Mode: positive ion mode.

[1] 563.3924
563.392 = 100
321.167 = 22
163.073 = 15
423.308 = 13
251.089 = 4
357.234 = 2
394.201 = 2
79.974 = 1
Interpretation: Ranked ion formulas (unconfirmed): C31H56NaO7+, score 0.18. Retention 550 s.

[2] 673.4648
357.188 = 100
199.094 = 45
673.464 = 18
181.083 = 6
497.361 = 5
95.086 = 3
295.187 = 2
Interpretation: Ranked ion formulas (unconfirmed): C38H66NaO8+, score 0.71. If right, neutral C38H66O8, [M+Na]+. Assuming C38H66NaO8+: peaks explained: 497.361 C30H50NaO4+, 357.188 C16H30NaO7+, 199.094 C8H16NaO4+, 181.083 C8H14NaO3+. Retention 474 s.

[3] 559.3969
559.397 = 100 [precursor]
135.042 = 32 [C6H8NaO2+]
447.343 = 10
277.141 = 5 [C14H22NaO4+]
293.309 = 2
397.902 = 2
513.591 = 2
114.975 = 2
56.922 = 2
Interpretation: Ion formula probably C32H56NaO6+. Retention 578 s.

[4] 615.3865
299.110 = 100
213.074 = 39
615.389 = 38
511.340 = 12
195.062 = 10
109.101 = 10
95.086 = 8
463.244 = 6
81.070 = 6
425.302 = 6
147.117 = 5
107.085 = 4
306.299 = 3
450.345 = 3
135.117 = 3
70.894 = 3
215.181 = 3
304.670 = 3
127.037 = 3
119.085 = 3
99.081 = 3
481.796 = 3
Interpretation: Small ions: 109.101 C8H13+, 95.086 C7H11+, 81.070 C6H9+. Ranked ion formulas (unconfirmed): C34H56NaO8+, score 0.29. Retention 466 s.

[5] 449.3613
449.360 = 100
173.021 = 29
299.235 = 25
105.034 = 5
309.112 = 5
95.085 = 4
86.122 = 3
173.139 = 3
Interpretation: Ion formula probably C28H49O4+. This scan alone may not settle the call. Retention 549 s.

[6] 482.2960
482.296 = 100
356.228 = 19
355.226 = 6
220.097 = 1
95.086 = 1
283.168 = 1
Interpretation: Ion formula probably C28H42NaO5+. What was isolated is the M+1 isotope of that ion. Retention 471 s.

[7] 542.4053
141.091 = 100 [C8H13O2+]
95.086 = 64 [C7H11+]
123.081 = 32 [C8H11O+]
81.070 = 12 [C6H9+]
99.080 = 8 [C6H11O+]
361.181 = 8
227.201 = 6 [C14H27O2+]
209.191 = 6 [C14H25O+]
191.179 = 6 [C14H23+]
159.102 = 5 [C8H15O3+]
135.117 = 3
121.101 = 2
55.055 = 2
69.070 = 2
Interpretation: Ion formula probably C30H56NO7+. Retention 507 s.

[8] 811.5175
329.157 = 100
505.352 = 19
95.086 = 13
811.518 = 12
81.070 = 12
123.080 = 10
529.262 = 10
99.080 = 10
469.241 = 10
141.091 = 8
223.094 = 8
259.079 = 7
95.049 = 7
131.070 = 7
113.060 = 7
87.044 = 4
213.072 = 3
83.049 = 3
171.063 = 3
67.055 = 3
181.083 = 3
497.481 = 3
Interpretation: Small ions: 141.091 C8H13O2+, 131.070 C6H11O3+, 123.080 C8H11O+, 113.060 C6H9O2+, 99.080 C6H11O+, 95.086 C7H11+, 95.049 C6H7O+, 81.070 C6H9+. Retention 525 s.

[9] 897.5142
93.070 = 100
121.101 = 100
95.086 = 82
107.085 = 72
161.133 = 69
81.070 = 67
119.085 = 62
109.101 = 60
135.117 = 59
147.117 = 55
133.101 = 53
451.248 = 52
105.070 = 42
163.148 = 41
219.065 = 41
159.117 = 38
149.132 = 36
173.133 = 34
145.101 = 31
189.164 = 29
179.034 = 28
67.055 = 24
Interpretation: Small ions: 163.148 C12H19+, 161.133 C12H17+, 159.117 C12H15+, 149.132 C11H17+, 147.117 C11H15+, 145.101 C11H13+, 119.085 C9H11+, 109.101 C8H13+, 107.085 C8H11+, 105.070 C8H9+, 95.086 C7H11+, 93.070 C7H9+, 81.070 C6H9+, 67.055 C5H7+. Retention 460 s.

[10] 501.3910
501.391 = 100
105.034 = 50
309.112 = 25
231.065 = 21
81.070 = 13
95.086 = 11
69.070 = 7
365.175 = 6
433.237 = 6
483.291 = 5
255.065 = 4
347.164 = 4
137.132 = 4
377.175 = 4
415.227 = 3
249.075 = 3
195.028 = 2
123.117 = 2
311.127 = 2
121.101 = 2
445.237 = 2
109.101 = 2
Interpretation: Small ions: 137.132 C10H17+, 95.086 C7H11+, 81.070 C6H9+, 69.070 C5H9+. Retention 456 s.

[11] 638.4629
141.091 = 100 [C8H13O2+]
95.085 = 70 [C7H11+]
123.080 = 44 [C8H11O+]
81.070 = 17 [C6H9+]
263.236 = 7 [C18H31O+]
347.134 = 6
568.007 = 6
104.024 = 5
Interpretation: C36H64NO8+; most likely C36H60O8 as [M+NH4]+. No structure assigned. This ion alone may not settle the call. Retention 559 s.

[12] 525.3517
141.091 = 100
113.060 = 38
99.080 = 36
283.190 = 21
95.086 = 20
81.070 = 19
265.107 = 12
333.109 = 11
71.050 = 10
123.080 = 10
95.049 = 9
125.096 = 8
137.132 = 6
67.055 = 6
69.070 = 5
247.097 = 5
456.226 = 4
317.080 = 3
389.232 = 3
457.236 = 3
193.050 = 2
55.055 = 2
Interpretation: Small ions: 141.091 C8H13O2+, 137.132 C10H17+, 125.096 C8H13O+, 123.080 C8H11O+, 113.060 C6H9O2+, 99.080 C6H11O+, 95.086 C7H11+, 95.049 C6H7O+, 81.070 C6H9+, 71.050 C4H7O+, 69.070 C5H9+, 67.055 C5H7+. Ranked ion formulas (unconfirmed): C28H49N2O7+, score 0.09. Retention 499 s.

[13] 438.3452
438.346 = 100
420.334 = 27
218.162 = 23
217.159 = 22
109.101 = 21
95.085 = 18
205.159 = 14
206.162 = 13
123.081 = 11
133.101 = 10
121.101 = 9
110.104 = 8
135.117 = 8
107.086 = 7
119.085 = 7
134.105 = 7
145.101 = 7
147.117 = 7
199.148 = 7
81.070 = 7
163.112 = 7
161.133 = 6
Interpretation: Composition C30H45O2+; not identified further. Likely class: Prenol lipids. What was isolated is the M+1 isotope of that ion. Retention 463 s.

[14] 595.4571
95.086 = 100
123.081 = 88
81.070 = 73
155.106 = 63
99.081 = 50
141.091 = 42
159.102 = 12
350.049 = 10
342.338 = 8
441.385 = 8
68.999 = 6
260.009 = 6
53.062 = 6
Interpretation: Ranked ion formulas (unconfirmed): C35H63O7+, score 0.90. If right, neutral C35H62O7, [M+H]+. Assuming C35H63O7+: peaks explained: 159.102 C8H15O3+, 155.106 C9H15O2+, 141.091 C8H13O2+, 123.081 C8H11O+, 99.081 C6H11O+, 95.086 C7H11+, 81.070 C6H9+. Retention 565 s.

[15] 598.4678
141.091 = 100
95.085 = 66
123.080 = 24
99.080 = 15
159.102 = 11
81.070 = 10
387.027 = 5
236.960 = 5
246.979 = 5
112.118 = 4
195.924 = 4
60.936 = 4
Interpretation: Ranked ion formulas (unconfirmed): C34H64NO7+, score 0.89. Assuming C34H64NO7+: main product ions: 159.102 C8H15O3+, 141.091 C8H13O2+, 123.080 C8H11O+, 99.080 C6H11O+, 95.085 C7H11+, 81.070 C6H9+. Retention 565 s.

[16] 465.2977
465.298 = 100 [precursor]
217.086 = 31 [C13H13O3+]
357.240 = 20 [C21H34NaO3+]
273.149 = 14 [C17H21O3+]
447.321 = 5
205.087 = 4
175.075 = 2 [C11H11O2+]
95.086 = 2 [C7H11+]
175.039 = 2 [C10H7O3+]
123.042 = 2 [C5H8NaO2+]
201.164 = 2 [C15H21+]
109.101 = 2 [C8H13+]
81.070 = 2 [C6H9+]
131.046 = 1
315.228 = 1
219.101 = 1
409.274 = 1
149.131 = 1
189.162 = 1
424.800 = 1
103.034 = 1
275.164 = 1
Interpretation: Ion formula probably C28H42NaO4+. This ion alone may not settle the call. Retention 511 s.

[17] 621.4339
621.435 = 100 [precursor]
367.209 = 69 [C18H32NaO6+]
209.115 = 26 [C10H18NaO3+]
435.306 = 24
181.083 = 10 [C8H14NaO3+]
297.132 = 7
199.094 = 6 [C8H16NaO4+]
273.168 = 5 [C12H26NaO5+]
76.112 = 5
Interpretation: Ion formula probably C34H62NaO8+. Retention 550 s.

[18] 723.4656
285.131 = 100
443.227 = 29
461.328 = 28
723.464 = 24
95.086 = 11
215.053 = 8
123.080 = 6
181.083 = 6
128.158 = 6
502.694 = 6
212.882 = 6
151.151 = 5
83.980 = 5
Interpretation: Small ions: 123.080 C8H11O+, 95.086 C7H11+. Retention 502 s.

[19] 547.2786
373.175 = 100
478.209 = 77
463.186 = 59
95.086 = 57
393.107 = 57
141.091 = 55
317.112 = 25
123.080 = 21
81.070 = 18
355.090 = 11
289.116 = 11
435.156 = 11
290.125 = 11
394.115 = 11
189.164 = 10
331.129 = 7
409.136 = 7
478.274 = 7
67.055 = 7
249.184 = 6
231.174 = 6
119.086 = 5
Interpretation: Small ions: 141.091 C8H13O2+, 123.080 C8H11O+, 119.086 C9H11+, 95.086 C7H11+, 81.070 C6H9+, 67.055 C5H7+. Retention 481 s.

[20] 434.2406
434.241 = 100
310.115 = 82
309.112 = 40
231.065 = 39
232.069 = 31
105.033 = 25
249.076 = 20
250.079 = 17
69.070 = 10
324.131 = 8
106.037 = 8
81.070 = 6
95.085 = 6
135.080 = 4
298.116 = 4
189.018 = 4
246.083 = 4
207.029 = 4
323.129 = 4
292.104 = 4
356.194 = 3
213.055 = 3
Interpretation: Small ions: 95.085 C7H11+, 81.070 C6H9+, 69.070 C5H9+. Retention 545 s.

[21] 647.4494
367.209 = 100 [C18H32NaO6+]
647.448 = 67 [precursor]
209.114 = 28 [C10H18NaO3+]
461.324 = 22 [C26H46NaO5+]
181.084 = 11 [C8H14NaO3+]
628.372 = 8
297.129 = 8
253.251 = 7
230.025 = 6
51.910 = 5
Interpretation: Ion formula probably C36H64NaO8+. Retention 553 s.

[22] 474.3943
415.227 = 100
105.034 = 76 [C7H5O+]
456.222 = 55
439.357 = 51 [C30H47O2+ (loss of H2O + NH3)]
95.085 = 48 [C7H11+]
336.094 = 47
269.189 = 42
109.101 = 41 [C8H13+]
189.163 = 39 [C14H21+]
121.101 = 37
438.211 = 37
119.086 = 33 [C9H11+]
175.148 = 33 [C13H19+]
159.117 = 32 [C12H15+]
135.117 = 32
308.097 = 31
107.086 = 31 [C8H11+]
149.133 = 30 [C11H17+]
81.070 = 30 [C6H9+]
233.190 = 30 [C16H25O+]
133.101 = 28
215.180 = 27 [C16H23+]
Interpretation: Ion formula probably C30H52NO3+. Retention 465 s.
Possible structures for C30H48O3 [M+NH4]+ (probability): Betulinic Acid, C=C(C)C1CCC2(C(=O)O)CCC3(C)C(CCC4C5(C)CCC(O)C(C)(C)C5CCC43C)C12, p=26%; niloticin, CC(CC(O)C1OC1(C)C)C1CCC2(C)C3=CCC4C(C)(C)C(=O)CCC4(C)C3CCC12C, p=6%; not listed, p=68%

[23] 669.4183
285.131 = 100 [C12H22NaO6+]
669.417 = 84 [precursor]
423.272 = 43 [C22H40NaO6+]
407.276 = 32 [C22H40NaO5+]
443.225 = 20 [C20H36NaO9+]
269.135 = 11 [C12H22NaO5+]
81.070 = 10 [C6H9+]
181.084 = 8 [C8H14NaO3+]
237.147 = 7 [C12H22NaO3+]
215.052 = 7 [C7H12NaO6+]
99.081 = 6 [C6H11O+]
123.080 = 6 [C8H11O+]
95.085 = 6 [C7H11+]
455.261 = 6 [C22H40NaO8+]
209.115 = 5 [C10H18NaO3+]
395.240 = 4 [C20H36NaO6+]
109.101 = 4
141.091 = 3
373.145 = 3
423.329 = 3
133.101 = 2
151.111 = 2
Interpretation: Ion formula probably C34H62NaO11+. Retention 459 s.

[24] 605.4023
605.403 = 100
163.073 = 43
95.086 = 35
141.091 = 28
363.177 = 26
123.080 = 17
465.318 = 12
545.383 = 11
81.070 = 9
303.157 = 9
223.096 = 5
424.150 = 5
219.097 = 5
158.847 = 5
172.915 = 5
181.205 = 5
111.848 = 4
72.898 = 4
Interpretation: Small ions: 141.091 C8H13O2+, 123.080 C8H11O+, 95.086 C7H11+, 81.070 C6H9+. Retention 562 s.

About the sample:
Source given for the study: environmental samples
Mass spectrometer: Q Exactive
Method: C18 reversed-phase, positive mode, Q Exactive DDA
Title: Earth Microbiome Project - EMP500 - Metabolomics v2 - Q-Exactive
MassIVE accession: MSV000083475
